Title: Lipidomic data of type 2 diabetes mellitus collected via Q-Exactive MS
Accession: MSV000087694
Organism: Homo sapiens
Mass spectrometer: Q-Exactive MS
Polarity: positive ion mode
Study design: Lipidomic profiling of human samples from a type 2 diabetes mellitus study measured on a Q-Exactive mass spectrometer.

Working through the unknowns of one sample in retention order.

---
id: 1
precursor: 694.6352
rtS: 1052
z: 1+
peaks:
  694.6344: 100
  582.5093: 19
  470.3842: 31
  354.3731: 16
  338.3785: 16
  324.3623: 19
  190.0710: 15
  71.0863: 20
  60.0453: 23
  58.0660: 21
Ion formula probably C43H84NO5+. This ion alone may not settle the call. Confidence 0.51.
Fragment ions: 58.0660: C3H8N+; 60.0453: C2H6NO+; 71.0863: C5H11+; 190.0710: C7H12NO5+; 338.3785: C23H48N+; 694.6344: precursor

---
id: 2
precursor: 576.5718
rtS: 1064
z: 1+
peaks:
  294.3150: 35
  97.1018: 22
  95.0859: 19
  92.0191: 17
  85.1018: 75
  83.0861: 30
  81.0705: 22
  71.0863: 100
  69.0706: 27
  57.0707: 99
Ion formula probably C38H74NO2+. Confidence 0.80.
Fragment ions: 57.0707: C4H9+; 69.0706: C5H9+; 71.0863: C5H11+; 81.0705: C6H9+; 83.0861: C6H11+; 85.1018: C6H13+; 95.0859: C7H11+; 97.1018: C7H13+

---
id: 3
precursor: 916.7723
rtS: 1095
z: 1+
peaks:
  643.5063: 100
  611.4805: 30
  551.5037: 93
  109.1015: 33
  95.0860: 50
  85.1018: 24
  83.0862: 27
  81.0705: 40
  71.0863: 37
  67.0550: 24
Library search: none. No confident formula. Low-mass fragments fit 109.1015 C8H13+, 95.0860 C7H11+, 85.1018 C6H13+, 83.0862 C6H11+, 81.0705 C6H9+, 71.0863 C5H11+, 67.0550 C5H7+.

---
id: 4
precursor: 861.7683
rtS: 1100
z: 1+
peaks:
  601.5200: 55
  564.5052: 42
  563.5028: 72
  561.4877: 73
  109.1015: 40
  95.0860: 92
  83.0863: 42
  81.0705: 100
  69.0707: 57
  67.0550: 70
Ion formula probably C53H101N2O6+. This ion alone may not settle the call. Confidence 0.63.
Fragment ions: 67.0550: C5H7+; 69.0707: C5H9+; 81.0705: C6H9+; 83.0863: C6H11+; 95.0860: C7H11+; 109.1015: C8H13+; 561.4877: C31H65N2O6+; 563.5028: C31H67N2O6+; 601.5200: C39H69O4+

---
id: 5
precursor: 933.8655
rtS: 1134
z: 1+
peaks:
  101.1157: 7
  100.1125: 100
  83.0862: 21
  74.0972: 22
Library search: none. No confident formula. Low-mass fragments fit 100.1125 C6H14N+, 83.0862 C6H11+, 74.0972 C4H12N+.

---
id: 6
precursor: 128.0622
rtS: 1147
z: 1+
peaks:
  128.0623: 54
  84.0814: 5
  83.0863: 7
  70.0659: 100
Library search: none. No confident formula.

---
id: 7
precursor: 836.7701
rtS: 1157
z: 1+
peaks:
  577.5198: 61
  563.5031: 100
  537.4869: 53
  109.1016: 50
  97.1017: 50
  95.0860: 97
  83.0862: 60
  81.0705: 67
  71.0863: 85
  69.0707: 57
The ion is C52H102NO6+. Likely class: Glycerolipids. Confidence 1.00.
Fragment ions: 69.0707: C5H9+; 71.0863: C5H11+; 81.0705: C6H9+; 83.0862: C6H11+; 95.0860: C7H11+; 97.1017: C7H13+; 109.1016: C8H13+; 577.5198: C37H69O4+

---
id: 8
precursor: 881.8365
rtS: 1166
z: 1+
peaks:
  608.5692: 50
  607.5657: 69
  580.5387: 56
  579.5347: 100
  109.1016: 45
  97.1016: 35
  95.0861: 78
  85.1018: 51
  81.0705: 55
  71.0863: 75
The ion is C55H110NO6+. Likely class: Glycerolipids. What was isolated is the M+1 isotope of that ion. Confidence 0.92.
